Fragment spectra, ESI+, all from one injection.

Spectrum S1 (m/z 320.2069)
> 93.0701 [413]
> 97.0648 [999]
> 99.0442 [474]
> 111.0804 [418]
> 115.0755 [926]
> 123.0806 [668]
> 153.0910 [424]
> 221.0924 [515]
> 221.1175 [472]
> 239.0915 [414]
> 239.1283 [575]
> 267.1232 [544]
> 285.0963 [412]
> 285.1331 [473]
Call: Tentative composition C15H30NO6+. (p = 0.64). Retention time: 210 s.

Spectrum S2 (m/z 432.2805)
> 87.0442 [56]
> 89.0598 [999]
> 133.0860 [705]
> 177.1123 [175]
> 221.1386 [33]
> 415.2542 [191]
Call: Precursor loses NH3 to 415.2542. Likely Nonaethylene glycol, OCCOCCOCCOCCOCCOCCOCCOCCOCCO (C18H38O10, [M+NH4]+). Class: Organooxygen compounds. (p = 0.88). Retention time: 214 s.
Chance of each structure for C18H38O10 [M+NH4]+: Nonaethylene glycol, OCCOCCOCCOCCOCCOCCOCCOCCOCCO 88% | something else 12%

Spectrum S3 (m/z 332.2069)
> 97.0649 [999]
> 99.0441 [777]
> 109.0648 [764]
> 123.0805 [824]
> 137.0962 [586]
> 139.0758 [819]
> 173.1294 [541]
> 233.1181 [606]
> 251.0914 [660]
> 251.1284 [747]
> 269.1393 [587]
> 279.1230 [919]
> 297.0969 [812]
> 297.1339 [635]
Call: Tentative composition C16H30NO6+. (p = 0.79). Retention time: 216 s.

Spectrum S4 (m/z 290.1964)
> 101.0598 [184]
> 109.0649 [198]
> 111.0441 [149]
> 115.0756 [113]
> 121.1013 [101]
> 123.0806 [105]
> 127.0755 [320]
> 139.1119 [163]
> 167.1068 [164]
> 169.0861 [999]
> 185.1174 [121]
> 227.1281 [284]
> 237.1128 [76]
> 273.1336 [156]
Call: Tentative composition C14H28NO5+. (p = 0.55). Retention time: 218 s.

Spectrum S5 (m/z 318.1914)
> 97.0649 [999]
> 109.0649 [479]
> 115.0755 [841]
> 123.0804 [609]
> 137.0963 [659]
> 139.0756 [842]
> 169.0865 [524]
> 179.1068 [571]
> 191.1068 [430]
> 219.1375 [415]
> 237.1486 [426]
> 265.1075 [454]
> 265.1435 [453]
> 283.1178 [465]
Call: Tentative composition C15H28NO6+. (p = 0.60). Retention time: 218 s.

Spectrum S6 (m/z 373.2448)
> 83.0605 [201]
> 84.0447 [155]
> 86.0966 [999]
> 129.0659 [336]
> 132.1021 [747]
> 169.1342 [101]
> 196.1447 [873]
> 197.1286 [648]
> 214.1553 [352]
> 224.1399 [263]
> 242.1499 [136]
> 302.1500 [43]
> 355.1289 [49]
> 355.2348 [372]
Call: Precursor loses H2O to 355.2348. Tentatively Gln-Leu-Ile, CCC(C)C(NC(=O)C(CC(C)C)NC(=O)C(N)CCC(N)=O)C(=O)O or a related isomer (C17H32N4O5, [M+H]+). (p = 0.52). Retention time: 219 s.
Chance of each structure for C17H32N4O5 [M+H]+: Gln-Ile-Leu, CCC(C)C(NC(=O)C(N)CCC(N)=O)C(=O)NC(CC(C)C)C(=O)O 8% | Gln-Leu-Ile, CCC(C)C(NC(=O)C(CC(C)C)NC(=O)C(N)CCC(N)=O)C(=O)O 5% | Gln-Leu-Leu, CC(C)CC(NC(=O)C(CC(C)C)NC(=O)C(N)CCC(N)=O)C(=O)O 5% | something else 82%

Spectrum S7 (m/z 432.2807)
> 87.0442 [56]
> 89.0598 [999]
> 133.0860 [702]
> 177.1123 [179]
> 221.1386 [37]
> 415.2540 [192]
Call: Precursor loses NH3 to 415.2540. Likely Nonaethylene glycol, OCCOCCOCCOCCOCCOCCOCCOCCOCCO (C18H38O10, [M+NH4]+). (p = 0.88). Retention time: 219 s.
Chance of each structure for C18H38O10 [M+NH4]+: Nonaethylene glycol, OCCOCCOCCOCCOCCOCCOCCOCCOCCO 88% | something else 12%

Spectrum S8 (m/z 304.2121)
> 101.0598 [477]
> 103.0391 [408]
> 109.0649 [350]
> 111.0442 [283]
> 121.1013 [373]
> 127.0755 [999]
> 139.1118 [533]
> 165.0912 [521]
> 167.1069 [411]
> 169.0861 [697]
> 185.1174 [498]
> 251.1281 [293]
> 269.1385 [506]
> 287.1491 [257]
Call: Ion C15H30NO5+, likely [M+NH4]+ of C15H26O5; structure open. (p = 0.77). Retention time: 220 s.

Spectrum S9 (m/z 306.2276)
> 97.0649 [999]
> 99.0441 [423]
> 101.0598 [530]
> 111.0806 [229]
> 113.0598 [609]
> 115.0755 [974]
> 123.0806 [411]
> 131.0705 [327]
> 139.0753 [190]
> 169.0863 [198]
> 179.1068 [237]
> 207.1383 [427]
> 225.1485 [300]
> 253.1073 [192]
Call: Ion C15H32NO5+, likely [M+NH4]+ of C15H28O5; structure open. (p = 0.76). Retention time: 220 s.

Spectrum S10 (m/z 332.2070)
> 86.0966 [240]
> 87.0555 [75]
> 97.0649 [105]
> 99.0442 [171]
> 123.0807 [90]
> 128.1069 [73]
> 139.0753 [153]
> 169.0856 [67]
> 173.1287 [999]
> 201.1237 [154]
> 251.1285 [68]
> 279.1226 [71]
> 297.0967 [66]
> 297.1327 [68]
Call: Tentative composition C16H30NO6+. A better scan would help confirm this. Much of the strong signal is not assigned to this ion. Retention time: 222 s.

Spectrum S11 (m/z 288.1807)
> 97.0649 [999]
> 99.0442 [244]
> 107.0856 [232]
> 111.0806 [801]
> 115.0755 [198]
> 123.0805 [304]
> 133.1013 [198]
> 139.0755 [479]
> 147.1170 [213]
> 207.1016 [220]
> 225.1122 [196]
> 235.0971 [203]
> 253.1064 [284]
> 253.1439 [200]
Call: Precursor loses H2O + NH3 to 253.1439. Small ions: 139.0755 C8H11O2+, 111.0806 C7H11O+, 97.0649 C6H9O+. Formula candidates: C14H26NO5+ (90% of fragment height). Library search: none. Retention time: 222 s.

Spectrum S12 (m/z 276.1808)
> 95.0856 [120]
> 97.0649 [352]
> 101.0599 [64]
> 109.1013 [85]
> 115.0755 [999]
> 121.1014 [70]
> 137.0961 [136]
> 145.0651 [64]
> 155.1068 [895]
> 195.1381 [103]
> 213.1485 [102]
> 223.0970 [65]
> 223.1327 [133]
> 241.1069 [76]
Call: Ion C13H26NO5+, likely [M+NH4]+ of C13H22O5; structure open. (p = 0.88). Retention time: 222 s.

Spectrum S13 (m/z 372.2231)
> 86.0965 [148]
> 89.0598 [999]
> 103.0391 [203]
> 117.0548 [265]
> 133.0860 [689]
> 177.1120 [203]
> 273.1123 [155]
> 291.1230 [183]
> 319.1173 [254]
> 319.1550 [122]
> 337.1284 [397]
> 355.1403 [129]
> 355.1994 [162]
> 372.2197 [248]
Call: Tentatively COC(=O)COCCOCCOCCOCCOCCOCCO or a related isomer (C15H30O9, [M+NH4]+). Class: Carboxylic acids and derivatives. (p = 0.51). Retention time: 222 s.
Chance of each structure for C15H30O9 [M+NH4]+: COC(=O)COCCOCCOCCOCCOCCOCCO 16% | O=C(O)CCOCCOCCOCCOCCOCCOCCO 4% | something else 80%

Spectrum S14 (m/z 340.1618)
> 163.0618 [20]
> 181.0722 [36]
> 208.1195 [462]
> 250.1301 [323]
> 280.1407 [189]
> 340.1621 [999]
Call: Precursor loses C2H4O2 to 280.1407, C5H8O4 to 208.1195. No confident formula. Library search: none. Retention time: 224 s.

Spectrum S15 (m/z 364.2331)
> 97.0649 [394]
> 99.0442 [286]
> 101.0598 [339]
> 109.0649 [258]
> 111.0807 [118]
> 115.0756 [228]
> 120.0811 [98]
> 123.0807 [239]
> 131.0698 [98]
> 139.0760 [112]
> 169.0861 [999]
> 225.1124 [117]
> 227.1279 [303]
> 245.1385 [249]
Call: Ion C17H34NO7+, likely [M+NH4]+ of C17H30O7; structure open. (p = 0.89). Retention time: 224 s.

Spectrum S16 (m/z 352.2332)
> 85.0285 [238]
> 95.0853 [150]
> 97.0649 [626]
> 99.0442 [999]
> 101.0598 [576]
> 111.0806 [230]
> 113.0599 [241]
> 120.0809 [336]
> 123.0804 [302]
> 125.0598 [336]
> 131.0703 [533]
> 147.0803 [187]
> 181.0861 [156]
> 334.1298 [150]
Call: Small ions: 101.0598 C5H9O2+, 99.0442 C5H7O2+, 97.0649 C6H9O+. Formula candidates: C16H34NO7+ (96% of fragment height). Top candidate: [M+NH4]+ of C16H30O7. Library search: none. Retention time: 226 s.

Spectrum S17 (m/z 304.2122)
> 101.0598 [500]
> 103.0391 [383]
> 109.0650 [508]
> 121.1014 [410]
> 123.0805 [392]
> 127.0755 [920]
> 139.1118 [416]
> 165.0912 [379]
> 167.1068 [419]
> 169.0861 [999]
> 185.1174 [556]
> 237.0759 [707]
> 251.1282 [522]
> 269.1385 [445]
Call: Tentative composition C15H30NO5+. (p = 0.64). Retention time: 226 s.

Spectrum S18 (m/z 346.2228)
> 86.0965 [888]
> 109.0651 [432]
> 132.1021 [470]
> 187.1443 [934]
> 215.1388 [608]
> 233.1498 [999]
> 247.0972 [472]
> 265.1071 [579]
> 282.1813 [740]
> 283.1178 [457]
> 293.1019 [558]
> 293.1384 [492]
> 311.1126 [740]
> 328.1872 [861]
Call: Ion formula C17H32NO6+; adduct and structure open. Another ion of the same compound would help confirm this. Retention time: 226 s.

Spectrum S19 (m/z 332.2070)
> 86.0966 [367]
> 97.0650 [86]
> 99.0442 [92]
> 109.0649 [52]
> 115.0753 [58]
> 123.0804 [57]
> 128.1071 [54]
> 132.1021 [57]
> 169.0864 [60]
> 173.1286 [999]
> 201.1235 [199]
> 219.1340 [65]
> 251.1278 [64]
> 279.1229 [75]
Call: Small ions: 173.1286 C8H17N2O2+, 99.0442 C5H7O2+, 86.0966 C5H12N+. Possible markers: 86.0966 (leucine or isoleucine immonium). No confident formula. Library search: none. Retention time: 228 s.

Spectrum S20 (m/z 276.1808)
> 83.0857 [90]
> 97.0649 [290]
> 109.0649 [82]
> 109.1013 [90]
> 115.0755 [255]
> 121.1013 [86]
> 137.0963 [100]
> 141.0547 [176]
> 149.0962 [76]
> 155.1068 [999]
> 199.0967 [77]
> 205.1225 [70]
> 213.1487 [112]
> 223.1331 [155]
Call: Ion C13H26NO5+, likely [M+NH4]+ of C13H22O5; structure open. (p = 0.88). Retention time: 229 s.

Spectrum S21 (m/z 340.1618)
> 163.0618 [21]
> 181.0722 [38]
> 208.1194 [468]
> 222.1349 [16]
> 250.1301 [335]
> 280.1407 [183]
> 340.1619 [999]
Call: Precursor loses C2H4O2 to 280.1407, C5H8O4 to 208.1194. No confident formula. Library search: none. Retention time: 229 s.

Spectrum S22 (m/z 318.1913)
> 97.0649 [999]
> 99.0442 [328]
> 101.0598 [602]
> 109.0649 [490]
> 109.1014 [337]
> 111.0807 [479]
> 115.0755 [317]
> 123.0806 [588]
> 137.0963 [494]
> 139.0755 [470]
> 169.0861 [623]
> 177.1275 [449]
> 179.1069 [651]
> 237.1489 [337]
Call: Ion C15H28NO6+, likely [M+NH4]+ of C15H24O6; structure open. (p = 0.87). Retention time: 231 s.

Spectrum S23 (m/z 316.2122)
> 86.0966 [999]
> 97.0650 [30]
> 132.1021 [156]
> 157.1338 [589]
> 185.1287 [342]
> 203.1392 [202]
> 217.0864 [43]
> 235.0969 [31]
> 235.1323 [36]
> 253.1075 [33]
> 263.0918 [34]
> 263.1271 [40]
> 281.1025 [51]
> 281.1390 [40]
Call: Tentative composition C16H30NO5+. This spectrum alone may not be enough to confirm it. (p = 0.82). Retention time: 231 s.
Chance of each structure for C16H29NO5 [M+H]+: COC(=O)CCC(=O)OCCN1C(C)(C)CC(O)CC1(C)C 36% | C=C(CC(=O)OC)OOCCN1C(C)(C)CC(O)CC1(C)C 4% | something else 60%

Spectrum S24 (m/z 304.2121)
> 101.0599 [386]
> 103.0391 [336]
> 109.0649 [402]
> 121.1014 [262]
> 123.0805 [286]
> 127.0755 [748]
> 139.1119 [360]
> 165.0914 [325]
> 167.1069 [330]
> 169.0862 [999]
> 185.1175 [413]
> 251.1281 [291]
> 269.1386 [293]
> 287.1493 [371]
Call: Tentative composition C15H30NO5+. (p = 0.64). Retention time: 232 s.

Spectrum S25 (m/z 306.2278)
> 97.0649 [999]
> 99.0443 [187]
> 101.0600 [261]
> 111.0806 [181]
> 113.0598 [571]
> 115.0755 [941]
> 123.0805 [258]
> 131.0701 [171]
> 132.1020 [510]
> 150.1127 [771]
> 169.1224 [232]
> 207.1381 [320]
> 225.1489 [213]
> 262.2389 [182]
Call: Precursor loses CO2 to 262.2389. Tentative composition C15H32NO5+. (p = 0.82). Retention time: 233 s.

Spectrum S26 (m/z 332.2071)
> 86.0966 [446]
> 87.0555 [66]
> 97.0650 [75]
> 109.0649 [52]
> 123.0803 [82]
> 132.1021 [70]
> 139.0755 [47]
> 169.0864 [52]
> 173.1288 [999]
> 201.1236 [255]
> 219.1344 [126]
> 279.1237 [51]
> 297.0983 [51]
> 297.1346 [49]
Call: Tentative composition C16H30NO6+. This spectrum alone may not be enough to confirm it. Much of the strong signal is not assigned to this ion. Retention time: 234 s.

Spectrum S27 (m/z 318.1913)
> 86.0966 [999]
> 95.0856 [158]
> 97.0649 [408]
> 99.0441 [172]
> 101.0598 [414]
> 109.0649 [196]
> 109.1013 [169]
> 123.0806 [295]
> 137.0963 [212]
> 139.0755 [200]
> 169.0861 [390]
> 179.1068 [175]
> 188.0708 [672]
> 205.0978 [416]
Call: Ion formula C15H28NO6+; adduct and structure open. A better scan would help confirm this. (p = 0.92). Retention time: 237 s.

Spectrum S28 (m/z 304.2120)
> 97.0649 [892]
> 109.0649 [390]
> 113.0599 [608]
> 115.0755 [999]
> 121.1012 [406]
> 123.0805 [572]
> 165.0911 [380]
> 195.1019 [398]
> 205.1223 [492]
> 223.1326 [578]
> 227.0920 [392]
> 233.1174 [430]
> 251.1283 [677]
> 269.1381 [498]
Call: Tentative composition C15H30NO5+. (p = 0.82). Retention time: 238 s.

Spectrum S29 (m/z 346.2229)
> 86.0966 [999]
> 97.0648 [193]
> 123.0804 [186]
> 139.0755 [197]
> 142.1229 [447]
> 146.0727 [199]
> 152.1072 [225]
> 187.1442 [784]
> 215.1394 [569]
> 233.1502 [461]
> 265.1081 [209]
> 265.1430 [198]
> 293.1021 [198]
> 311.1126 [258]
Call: Tentative composition C17H32NO6+. A better scan would help confirm this. (p = 0.90). Retention time: 240 s.

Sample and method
Organism: Pseudo-nitzschia cuspidata
Acquired on: Q Exactive
This injection: treatment: jasmonic acid; method: Q Exactive
Project: 220420 PcuspJA EnvMetabOrbi
